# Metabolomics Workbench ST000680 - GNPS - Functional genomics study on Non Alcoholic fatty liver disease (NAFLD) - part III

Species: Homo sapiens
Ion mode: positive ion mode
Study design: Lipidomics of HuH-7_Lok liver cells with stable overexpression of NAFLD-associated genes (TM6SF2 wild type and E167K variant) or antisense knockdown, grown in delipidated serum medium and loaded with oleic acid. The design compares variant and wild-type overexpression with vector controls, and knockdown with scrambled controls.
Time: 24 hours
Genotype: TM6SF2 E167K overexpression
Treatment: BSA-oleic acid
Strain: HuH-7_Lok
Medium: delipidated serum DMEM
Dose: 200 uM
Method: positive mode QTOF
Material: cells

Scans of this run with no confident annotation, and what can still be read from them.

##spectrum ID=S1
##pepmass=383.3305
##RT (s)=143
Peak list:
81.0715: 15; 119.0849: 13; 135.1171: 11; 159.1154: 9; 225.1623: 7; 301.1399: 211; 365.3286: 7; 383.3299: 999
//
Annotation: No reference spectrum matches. No formula scored well. By mass alone: 135.1171 C10H15+, 119.0849 C9H11+.

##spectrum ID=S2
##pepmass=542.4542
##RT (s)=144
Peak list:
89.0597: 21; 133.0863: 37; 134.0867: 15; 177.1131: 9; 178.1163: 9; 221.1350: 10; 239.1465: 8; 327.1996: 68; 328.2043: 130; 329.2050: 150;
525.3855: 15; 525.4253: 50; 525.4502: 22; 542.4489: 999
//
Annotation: Tentative composition C28H62NO8+. The selected precursor is its M+2 isotope peak.

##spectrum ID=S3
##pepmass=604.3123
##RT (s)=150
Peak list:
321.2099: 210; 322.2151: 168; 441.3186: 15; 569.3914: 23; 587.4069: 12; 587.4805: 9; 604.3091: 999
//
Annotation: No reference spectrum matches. Formula candidates: C29H50NO10S+ (score 0.10, explains 68%).

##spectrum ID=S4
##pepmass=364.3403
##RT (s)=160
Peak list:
89.0608: 203; 133.0859: 75; 151.0964: 999 (C6H15O4+); 347.3171: 440 (C20H43O4+ loss of NH3); 364.3419: 440 (precursor)
//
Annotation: [M+NH4]+ of C20H42O4; probably 2-[2-(2-tetradecoxyethoxy)ethoxy]ethanol, CCCCCCCCCCCCCCOCCOCCOCCO or a near isomer.
Ranked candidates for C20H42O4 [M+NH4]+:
2-[2-(2-tetradecoxyethoxy)ethoxy]ethanol, CCCCCCCCCCCCCCOCCOCCOCCO: 72%
not listed: 28%

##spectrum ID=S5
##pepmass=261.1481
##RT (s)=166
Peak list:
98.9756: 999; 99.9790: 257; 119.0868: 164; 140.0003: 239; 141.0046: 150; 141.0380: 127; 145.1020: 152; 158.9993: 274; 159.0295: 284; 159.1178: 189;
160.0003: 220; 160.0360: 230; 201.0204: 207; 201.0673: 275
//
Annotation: Tentative composition C16H21O3+.

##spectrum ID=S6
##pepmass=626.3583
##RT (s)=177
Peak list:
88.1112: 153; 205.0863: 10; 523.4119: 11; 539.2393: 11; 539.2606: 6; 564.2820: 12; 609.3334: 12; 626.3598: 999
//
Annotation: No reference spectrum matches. Formula candidates: C38H48N3O5+ (score 0.30, explains 82%). By mass alone: 88.1112 C5H14N+.

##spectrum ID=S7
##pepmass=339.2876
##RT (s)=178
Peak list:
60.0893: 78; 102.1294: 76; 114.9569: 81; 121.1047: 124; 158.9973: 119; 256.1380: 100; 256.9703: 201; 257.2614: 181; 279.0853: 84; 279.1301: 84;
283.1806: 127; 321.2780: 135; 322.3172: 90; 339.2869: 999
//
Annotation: Tentative composition C21H39O3+. A better scan would help confirm this.

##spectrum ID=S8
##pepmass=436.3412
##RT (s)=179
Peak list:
113.1323: 21 (C8H17+); 149.0217: 214; 167.0333: 82 (C8H7O4+); 261.0390: 29; 279.1504: 65; 377.1116: 19; 377.1325: 80; 383.3240: 26; 391.2849: 439 (C24H39O4+ loss of C2H7N); 395.1078: 49;
401.2402: 39; 419.3420: 20; 419.3884: 20; 436.3410: 999 (precursor)
//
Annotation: Tentative composition C26H46NO4+. A better scan would help confirm this.
Ranked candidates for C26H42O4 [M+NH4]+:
Diisononyl phthalate, CC(C)CCCCCCOC(=O)c1ccccc1C(=O)OCCCCCCC(C)C: 7%
2-octadecoxycarbonylbenzoic acid, CCCCCCCCCCCCCCCCCCOC(=O)c1ccccc1C(=O)O: 3%
not listed: 90%

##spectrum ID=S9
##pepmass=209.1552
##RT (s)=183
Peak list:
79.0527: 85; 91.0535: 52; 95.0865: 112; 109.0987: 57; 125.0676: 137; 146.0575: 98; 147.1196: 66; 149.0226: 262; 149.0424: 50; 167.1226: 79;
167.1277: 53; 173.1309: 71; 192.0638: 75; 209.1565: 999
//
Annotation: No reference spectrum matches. No formula scored well. By mass alone: 95.0865 C7H11+.

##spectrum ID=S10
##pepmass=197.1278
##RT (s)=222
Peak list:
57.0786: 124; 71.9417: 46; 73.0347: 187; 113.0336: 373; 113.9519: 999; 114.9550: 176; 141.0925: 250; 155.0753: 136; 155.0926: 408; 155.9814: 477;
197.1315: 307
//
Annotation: Tentative composition C10H17N2O2+. This spectrum alone may not be enough to confirm it.

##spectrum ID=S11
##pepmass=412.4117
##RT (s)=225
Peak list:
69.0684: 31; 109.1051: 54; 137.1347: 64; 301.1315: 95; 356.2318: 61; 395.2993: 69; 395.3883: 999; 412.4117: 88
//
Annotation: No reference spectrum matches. Formula candidates: C26H54NO2+ (score 0.31, explains 27%).

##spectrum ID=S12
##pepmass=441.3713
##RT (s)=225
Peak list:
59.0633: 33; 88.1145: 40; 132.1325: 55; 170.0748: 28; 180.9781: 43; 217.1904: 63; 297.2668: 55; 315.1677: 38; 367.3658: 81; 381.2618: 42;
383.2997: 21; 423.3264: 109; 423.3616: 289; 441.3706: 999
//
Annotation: Tentative composition C30H49O2+.

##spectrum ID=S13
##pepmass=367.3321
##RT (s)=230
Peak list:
88.1131: 999 (C5H14N+); 89.1157: 396; 301.1362: 45; 322.3172: 78; 337.3632: 113
//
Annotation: Tentative composition C22H43N2O2+. This ion alone may not settle the call.

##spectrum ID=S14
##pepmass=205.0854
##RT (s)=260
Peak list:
65.0403: 62; 93.0385: 51; 121.0256: 117; 149.0235: 999 (C8H5O3+ loss of C4H8); 169.9666: 31; 188.1272: 57
//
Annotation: [M+H-H2O]+ of C12H14O4; probably Monobutyl phthalate, CCCCOC(=O)c1ccccc1C(=O)O or a near isomer. Class: Benzene and substituted derivatives.
Ranked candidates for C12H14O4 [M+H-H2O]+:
Monobutyl phthalate, CCCCOC(=O)c1ccccc1C(=O)O: 39%
not listed: 61%

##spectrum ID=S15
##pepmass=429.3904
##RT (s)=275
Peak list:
59.0633: 170; 67.0551: 73 (C5H7+); 109.1004: 615 (C8H13+); 127.1091: 88; 180.9955: 168; 249.0631: 64; 369.3540: 52; 383.3325: 260; 393.3529: 95; 393.3742: 426 (C26H49O2+ loss of 2 H2O);
393.3981: 74; 411.3813: 999 (C26H51O3+ loss of H2O); 412.3286: 55; 412.3831: 55
//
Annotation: Tentative composition C26H53O4+. This ion alone may not settle the call.

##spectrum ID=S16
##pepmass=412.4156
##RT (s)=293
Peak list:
109.1004: 29 (C8H13+); 324.3224: 50; 352.1471: 35; 377.2511: 72; 394.4050: 643 (C26H52NO+ loss of H2O); 395.2846: 111; 395.3957: 129; 412.4148: 999 (precursor)
//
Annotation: Tentative composition C26H54NO2+. This spectrum alone may not be enough to confirm it.

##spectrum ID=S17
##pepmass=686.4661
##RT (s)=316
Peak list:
149.0225: 228 (C8H5O3+); 167.0336: 37; 184.0721: 86; 205.0799: 77; 279.1593: 295 (C16H23O4+); 391.2845: 999 (C24H39O4+); 408.3161: 83; 545.4536: 865 (C35H61O4+ loss of C5H3NO4)
//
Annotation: Tentative composition C40H64NO8+. This ion alone may not settle the call.

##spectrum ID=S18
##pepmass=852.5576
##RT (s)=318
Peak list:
575.5024: 999 (C37H67O4+); 835.5313: 129 (C43H80O13P+ loss of NH3); 852.5529: 316 (precursor)
//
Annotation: C43H83NO13P+; most likely C43H79O13P as [M+NH4]+. No structure assigned. Class: Glycerophospholipids.

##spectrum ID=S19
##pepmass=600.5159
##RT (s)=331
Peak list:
270.2433: 460 (C16H32NO2+); 283.2289: 168 (C20H29N+•); 309.2442: 100; 311.2543: 999; 313.2737: 776 (C19H37O3+); 327.2580: 112; 339.2912: 729 (C21H39O3+); 340.2873: 114; 415.2578: 158; 547.4684: 908 (C35H63O4+ loss of 2 H2O + NH3);
565.4575: 173; 565.4797: 733 (C35H65O5+ loss of H2O + NH3); 582.5128: 352 (C35H68NO5+ loss of H2O); 583.4915: 446 (C35H67O6+ loss of NH3)
//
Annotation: Ion formula C35H70NO6+; adduct and structure open.

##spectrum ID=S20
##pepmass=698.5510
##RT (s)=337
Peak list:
262.2525: 306 (C18H32N+); 280.2642: 42 (C18H34NO+); 500.4707: 36; 500.4911: 60; 518.4957: 390 (C34H64NO2+ loss of C6H12O6); 536.5085: 44; 680.5409: 999 (C40H74NO7+ loss of H2O); 698.5551: 545 (precursor)
//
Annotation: A weak lead: HexCer 34:2;O2, C40H75NO8, [M+H]+.

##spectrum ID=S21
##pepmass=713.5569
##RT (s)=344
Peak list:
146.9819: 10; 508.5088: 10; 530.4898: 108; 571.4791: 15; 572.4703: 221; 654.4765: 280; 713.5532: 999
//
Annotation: Ion formula C38H79N2NaO6P+; adduct and structure open. Class: Sphingolipids.

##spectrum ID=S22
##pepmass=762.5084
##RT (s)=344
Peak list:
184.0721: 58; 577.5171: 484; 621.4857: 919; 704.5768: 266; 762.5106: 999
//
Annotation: Tentative composition C43H73NO8P+. A better scan would help confirm this.

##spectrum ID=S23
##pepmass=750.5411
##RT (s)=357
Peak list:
184.0727: 102 (C5H15NO4P+); 565.5196: 451 (C36H69O4+ loss of C7H8NO3P); 577.5172: 95 (C37H69O4+ loss of C6H8NO3P); 578.5231: 624; 609.4818: 999; 692.5262: 44
//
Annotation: Tentative composition C43H77NO7P+.

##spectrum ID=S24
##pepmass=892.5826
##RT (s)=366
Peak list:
341.3044: 35; 615.5331: 999 (C40H71O4+); 834.5929: 47; 875.5615: 166 (C46H84O13P+ loss of NH3); 892.5912: 155 (precursor)
//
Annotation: Likely the lipid PI 37:3 (C46H83O13P, [M+NH4]+).

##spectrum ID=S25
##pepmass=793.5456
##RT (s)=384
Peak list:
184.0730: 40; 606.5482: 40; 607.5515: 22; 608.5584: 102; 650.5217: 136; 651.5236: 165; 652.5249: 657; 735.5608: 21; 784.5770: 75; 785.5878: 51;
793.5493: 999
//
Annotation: Tentative composition C44H78N2O8P+.

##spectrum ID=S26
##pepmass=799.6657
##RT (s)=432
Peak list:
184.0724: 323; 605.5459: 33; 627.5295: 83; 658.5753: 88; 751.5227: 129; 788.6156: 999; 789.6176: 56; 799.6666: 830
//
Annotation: Ion formula C46H92N2O6P+; adduct and structure open.

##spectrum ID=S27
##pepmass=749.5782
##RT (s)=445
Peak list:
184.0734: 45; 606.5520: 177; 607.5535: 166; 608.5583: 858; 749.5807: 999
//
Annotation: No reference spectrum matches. Formula candidates: C40H82N2O8P+ (score 0.24, explains 100%). Precursor loses C2H8NO4P to 608.5583.

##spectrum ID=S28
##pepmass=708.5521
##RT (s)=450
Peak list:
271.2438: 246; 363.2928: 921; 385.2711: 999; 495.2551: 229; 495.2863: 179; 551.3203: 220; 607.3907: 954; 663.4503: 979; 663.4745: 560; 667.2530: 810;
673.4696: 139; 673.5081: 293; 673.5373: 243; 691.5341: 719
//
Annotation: Tentative composition C45H74NO5+.

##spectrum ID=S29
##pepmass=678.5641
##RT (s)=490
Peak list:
339.2905: 25 (C21H39O3+); 340.2927: 21; 379.2890: 80; 381.3014: 272 (C23H41O4+); 407.3191: 46; 409.3332: 40 (C25H45O4+); 573.4825: 57; 573.5084: 23 (C34H69O6+ loss of C7H7N); 601.5024: 23; 601.5287: 32;
603.5369: 28 (C39H71O4+ loss of C2H5NO2); 643.5541: 174 (C41H73NO4+•); 661.5563: 74; 678.5712: 999 (precursor)
//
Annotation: Tentative composition C41H76NO6+.
